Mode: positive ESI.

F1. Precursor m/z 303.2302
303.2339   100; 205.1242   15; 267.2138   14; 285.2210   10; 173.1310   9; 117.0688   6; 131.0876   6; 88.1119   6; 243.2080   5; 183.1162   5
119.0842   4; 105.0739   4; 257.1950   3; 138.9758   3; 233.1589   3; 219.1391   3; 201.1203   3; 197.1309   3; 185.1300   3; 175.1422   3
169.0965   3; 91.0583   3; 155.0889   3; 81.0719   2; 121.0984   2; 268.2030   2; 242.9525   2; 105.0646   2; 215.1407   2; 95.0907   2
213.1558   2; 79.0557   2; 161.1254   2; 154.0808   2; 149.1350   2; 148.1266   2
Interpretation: Neutral losses: C2H4O2 to 243.2080. Low-mass fragments fit 117.0688 C9H9+, 88.1119 C5H14N+. No formula scored well. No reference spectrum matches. Eluted at 9.1 min.

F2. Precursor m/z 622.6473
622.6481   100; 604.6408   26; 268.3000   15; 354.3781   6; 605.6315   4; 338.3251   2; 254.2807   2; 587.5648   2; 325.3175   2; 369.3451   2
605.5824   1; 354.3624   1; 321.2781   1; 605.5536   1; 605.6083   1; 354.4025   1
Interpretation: Ion formula probably C41H84NO2+. This scan alone may not settle the call. (p = 0.73). Eluted at 9.1 min.
Peaks:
  622.6481 precursor
  604.6408 C41H82NO+
  268.3000 C18H38N+

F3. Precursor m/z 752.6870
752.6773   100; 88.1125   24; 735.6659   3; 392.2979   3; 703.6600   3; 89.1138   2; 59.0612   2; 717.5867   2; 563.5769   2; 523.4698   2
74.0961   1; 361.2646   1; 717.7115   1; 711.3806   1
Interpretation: Low-mass fragments fit 88.1125 C5H14N+, 74.0961 C4H12N+, 59.0612 C2H7N2+. No formula scored well. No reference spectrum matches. Eluted at 9.2 min.

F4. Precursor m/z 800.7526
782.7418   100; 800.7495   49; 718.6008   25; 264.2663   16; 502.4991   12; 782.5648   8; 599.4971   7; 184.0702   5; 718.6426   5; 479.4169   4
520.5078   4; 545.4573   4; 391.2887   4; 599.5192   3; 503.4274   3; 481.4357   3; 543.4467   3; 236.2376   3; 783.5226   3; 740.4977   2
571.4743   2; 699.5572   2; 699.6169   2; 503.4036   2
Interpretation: Likely formula C52H97NO4 ([M+H]+, ion C52H98NO4+). This scan alone may not settle the call. (p = 0.82). Eluted at 9.4 min.
Chance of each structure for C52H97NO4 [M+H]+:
  CCCCCC=CCC=CCCCCCCCC(=O)OCC(NC(=O)CCCCCCCCCCCCCCC)C(O)C=CCCCCCCCCCCCCC (in silico) (0.06)
  none of these (0.94)
Peaks:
  800.7495 precursor
  782.7418 C52H96NO3+
  520.5078 C34H66NO2+
  502.4991 C34H64NO+

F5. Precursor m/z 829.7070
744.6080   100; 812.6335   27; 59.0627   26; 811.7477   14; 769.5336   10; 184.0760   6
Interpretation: Ion formula probably C51H93N2O6+. This ion alone may not settle the call. Eluted at 9.5 min.

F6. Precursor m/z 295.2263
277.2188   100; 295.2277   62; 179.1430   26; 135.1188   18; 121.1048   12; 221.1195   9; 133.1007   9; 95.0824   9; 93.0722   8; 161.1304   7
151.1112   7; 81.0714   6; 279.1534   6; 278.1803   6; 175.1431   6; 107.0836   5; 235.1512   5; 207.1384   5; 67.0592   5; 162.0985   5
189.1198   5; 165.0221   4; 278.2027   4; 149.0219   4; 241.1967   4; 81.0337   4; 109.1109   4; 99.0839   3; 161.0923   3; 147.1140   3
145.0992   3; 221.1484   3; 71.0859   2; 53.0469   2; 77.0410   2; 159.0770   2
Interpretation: Ion formula C18H31O3+; adduct and structure open. This scan alone may not settle the call. Eluted at 9.5 min.

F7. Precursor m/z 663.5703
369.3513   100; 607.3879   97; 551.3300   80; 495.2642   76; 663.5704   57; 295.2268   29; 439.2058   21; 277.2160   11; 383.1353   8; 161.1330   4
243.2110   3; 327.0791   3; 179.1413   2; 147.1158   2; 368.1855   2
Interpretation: Likely formula C45H74O3 ([M+H]+, ion C45H75O3+). Eluted at 9.5 min.

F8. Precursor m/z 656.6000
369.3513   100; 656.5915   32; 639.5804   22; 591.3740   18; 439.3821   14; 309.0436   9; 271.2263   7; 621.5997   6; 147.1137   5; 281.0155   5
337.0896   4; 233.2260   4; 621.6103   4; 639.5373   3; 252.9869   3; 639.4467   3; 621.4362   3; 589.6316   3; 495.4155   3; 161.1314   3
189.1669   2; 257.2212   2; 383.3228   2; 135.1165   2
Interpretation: Tentative formulas, best first: C43H78NO3+ (score 0.53, explains 40%). Under C43H78NO3+: peaks explained: 369.3513 C27H45+, 271.2263 C16H31O3+, 233.2260 C17H29+. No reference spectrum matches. Eluted at 9.5 min.

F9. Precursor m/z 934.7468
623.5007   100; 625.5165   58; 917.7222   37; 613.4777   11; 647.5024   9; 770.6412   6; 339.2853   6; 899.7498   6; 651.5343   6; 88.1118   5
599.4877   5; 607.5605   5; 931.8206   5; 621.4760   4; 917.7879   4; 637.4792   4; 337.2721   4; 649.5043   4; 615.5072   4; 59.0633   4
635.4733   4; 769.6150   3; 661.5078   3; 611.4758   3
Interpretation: Likely formula C59H96O7 ([M+NH4]+, ion C59H100NO7+). Likely class: Glycerolipids. (p = 0.87). Eluted at 9.6 min.
Peaks:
  917.7222 C59H97O7+
  770.6412 C52H84NO3+
  651.5343 C43H71O4+
  647.5024 C43H67O4+
  637.4792 C41H65O5+
  625.5165 C41H69O4+
  623.5007 C41H67O4+
  599.4877 C35H67O7+
  337.2721 C21H37O3+

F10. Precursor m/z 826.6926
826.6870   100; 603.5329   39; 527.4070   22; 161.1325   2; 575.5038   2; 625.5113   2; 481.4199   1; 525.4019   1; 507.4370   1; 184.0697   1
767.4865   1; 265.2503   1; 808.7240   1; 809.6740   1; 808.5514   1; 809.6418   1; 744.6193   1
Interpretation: Ion formula probably C52H92NO6+. Eluted at 9.6 min.
Peaks:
  826.6870 precursor
  603.5329 C39H71O4+
  575.5038 C37H67O4+
  527.4070 C34H55O4+
  161.1325 C12H17+

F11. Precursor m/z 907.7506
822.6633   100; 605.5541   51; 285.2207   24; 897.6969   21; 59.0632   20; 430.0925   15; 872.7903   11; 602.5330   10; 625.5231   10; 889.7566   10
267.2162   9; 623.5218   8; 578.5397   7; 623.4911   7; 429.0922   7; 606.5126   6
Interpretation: Ion formula C57H99N2O6+; adduct and structure open. This ion alone may not settle the call. Eluted at 9.7 min.

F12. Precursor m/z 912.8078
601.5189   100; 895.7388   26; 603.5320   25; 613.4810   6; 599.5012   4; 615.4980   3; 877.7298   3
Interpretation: Likely formula C58H102O6 ([M+NH4]+, ion C58H106NO6+). Likely class: Glycerolipids. This scan alone may not settle the call. (p = 0.84). Eluted at 9.8 min.
Peaks:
  613.4810 C39H65O5+
  603.5320 C39H71O4+
  601.5189 C39H69O4+

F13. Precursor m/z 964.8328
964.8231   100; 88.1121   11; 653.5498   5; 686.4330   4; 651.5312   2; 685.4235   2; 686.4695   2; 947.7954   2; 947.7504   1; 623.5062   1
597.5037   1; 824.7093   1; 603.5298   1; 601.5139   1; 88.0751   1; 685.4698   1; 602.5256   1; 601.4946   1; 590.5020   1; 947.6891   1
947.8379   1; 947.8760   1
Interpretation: Low-mass fragments fit 88.1121 C5H14N+, 88.0751 C4H10NO+. No formula scored well. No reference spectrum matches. Eluted at 9.9 min.

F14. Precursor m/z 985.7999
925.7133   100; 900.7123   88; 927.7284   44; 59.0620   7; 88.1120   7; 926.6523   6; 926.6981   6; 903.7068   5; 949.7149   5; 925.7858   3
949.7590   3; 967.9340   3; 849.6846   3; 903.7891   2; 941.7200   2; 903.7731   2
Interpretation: Ion formula probably C63H105N2O6+. This ion alone may not settle the call. (p = 0.68). Eluted at 10.0 min.
Peaks:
  927.7284 C60H97NO6+•
  925.7133 C60H95NO6+•
  88.1120 C5H14N+

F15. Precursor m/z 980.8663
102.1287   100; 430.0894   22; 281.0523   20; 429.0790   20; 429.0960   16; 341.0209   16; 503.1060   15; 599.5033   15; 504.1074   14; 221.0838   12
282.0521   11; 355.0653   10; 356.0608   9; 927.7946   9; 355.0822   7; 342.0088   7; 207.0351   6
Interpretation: Ion formula probably C63H114NO6+. Eluted at 10.1 min.

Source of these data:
Sample: run type: pooled QC; method: positive mode QTOF
Title: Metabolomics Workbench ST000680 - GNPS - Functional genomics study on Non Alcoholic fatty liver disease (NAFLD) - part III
